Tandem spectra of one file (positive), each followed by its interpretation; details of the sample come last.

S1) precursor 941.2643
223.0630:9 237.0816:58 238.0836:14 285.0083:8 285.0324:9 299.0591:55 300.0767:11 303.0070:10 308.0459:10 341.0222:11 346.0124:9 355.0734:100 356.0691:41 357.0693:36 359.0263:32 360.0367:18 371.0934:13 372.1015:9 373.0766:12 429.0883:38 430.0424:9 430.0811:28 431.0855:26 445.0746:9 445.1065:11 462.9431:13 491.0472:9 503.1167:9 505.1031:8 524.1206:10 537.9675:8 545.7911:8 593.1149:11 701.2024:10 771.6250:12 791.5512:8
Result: Likely siloxane background ion. A better scan would help confirm this. (p = 0.92). It comes off at 10.7 min.

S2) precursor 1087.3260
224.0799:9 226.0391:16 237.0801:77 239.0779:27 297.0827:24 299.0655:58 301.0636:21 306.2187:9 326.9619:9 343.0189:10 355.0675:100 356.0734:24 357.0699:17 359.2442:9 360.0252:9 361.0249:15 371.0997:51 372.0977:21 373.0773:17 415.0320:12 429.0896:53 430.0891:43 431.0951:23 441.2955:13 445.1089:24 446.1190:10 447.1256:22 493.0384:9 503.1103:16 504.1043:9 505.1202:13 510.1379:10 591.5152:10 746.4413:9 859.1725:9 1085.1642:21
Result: Likely siloxane background ion. A better scan would help confirm this. (p = 0.93). It comes off at 9.7 min.

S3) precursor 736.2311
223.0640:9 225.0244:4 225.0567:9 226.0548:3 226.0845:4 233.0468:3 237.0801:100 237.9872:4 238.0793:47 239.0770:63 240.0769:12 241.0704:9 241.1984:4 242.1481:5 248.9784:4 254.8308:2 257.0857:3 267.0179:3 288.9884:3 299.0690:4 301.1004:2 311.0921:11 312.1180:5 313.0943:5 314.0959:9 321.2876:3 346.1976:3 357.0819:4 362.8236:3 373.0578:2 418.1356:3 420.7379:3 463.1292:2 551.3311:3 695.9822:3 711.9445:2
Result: Tentative formulas, best first: C38H39N3NaO9S+ (score 0.13, explains 100%). It comes off at 11.3 min.

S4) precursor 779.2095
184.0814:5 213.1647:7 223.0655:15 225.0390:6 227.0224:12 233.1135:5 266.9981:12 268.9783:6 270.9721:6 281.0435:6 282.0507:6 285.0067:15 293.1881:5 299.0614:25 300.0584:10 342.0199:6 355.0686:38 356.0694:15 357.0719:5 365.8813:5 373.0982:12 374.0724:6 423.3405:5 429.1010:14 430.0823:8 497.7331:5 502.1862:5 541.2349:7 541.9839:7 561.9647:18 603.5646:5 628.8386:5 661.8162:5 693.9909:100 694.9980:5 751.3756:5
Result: Likely siloxane background ion. A better scan would help confirm this. (p = 0.93). It comes off at 9.2 min.

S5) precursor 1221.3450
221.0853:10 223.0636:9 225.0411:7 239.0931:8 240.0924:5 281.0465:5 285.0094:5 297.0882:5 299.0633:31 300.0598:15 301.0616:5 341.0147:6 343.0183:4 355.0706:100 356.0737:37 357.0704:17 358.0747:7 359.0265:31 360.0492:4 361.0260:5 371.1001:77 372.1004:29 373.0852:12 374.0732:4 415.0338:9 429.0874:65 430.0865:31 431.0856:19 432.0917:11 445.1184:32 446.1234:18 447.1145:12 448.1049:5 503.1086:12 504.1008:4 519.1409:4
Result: Likely siloxane background ion. (p = 0.95). It comes off at 10.3 min.

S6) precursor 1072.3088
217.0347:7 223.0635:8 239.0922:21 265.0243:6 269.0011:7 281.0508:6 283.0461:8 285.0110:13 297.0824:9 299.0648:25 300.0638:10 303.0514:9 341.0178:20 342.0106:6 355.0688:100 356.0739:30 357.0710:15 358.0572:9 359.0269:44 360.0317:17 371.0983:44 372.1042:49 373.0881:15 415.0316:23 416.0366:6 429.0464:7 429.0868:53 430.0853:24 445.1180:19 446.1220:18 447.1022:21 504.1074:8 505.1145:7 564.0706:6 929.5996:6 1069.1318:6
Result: Likely siloxane background ion. (p = 0.95). It comes off at 10.3 min.

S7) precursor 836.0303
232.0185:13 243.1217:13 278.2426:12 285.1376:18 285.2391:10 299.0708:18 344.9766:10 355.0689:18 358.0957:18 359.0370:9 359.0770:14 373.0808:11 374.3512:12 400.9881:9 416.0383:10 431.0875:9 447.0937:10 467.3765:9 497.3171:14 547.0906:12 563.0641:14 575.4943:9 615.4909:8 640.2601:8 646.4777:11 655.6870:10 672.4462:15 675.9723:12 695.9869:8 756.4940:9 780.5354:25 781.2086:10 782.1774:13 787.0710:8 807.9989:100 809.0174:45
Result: Precursor loses HCN to 809.0174, C2H4 to 807.9989. It comes off at 10.0 min.

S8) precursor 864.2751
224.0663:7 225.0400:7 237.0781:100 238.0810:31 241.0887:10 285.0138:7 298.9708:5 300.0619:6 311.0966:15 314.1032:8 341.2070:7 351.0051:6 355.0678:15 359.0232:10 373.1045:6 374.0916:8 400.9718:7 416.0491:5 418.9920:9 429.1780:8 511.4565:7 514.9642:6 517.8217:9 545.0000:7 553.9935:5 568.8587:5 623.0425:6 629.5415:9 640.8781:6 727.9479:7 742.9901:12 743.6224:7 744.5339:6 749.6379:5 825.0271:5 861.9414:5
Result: Best ion formula, uncertain: C36H50NO23+. (p = 0.80). It comes off at 11.9 min.
Peak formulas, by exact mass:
m/z 225.0400 C10H9O6+
m/z 237.0781 C15H11NO2+•
m/z 311.0966 C11H19O10+
m/z 314.1032 C17H16NO5+
m/z 351.0051 C7H11O16+
m/z 355.0678 C18H13NO7+•
m/z 359.0232 C13H11O12+
m/z 374.0916 C11H20NO13+
m/z 418.9920 C10H11O18+

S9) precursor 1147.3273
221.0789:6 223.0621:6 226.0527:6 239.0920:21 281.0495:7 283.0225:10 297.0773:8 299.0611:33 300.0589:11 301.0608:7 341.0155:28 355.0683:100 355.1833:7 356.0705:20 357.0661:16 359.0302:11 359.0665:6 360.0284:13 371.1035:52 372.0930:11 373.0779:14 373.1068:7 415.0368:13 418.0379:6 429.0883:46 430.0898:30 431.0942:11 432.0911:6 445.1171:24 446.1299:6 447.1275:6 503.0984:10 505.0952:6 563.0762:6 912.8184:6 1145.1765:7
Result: Likely siloxane background ion. A better scan would help confirm this. (p = 0.93). It comes off at 10.4 min.

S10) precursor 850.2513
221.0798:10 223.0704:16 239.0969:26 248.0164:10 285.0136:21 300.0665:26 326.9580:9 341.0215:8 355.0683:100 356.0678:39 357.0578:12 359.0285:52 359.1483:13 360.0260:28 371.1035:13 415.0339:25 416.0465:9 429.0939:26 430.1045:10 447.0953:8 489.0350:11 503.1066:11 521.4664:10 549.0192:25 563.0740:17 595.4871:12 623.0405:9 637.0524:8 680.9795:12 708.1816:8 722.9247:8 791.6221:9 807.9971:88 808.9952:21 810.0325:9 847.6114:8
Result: Likely siloxane background ion. A better scan would help confirm this. (p = 0.93). It comes off at 11.3 min.

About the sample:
Mass spectrometer: maXis
Study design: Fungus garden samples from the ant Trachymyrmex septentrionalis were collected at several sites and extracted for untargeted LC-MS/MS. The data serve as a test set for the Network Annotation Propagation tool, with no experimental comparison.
Run type: blank
Method: C18 reversed phase, ESI, maXis Q-TOF
Study: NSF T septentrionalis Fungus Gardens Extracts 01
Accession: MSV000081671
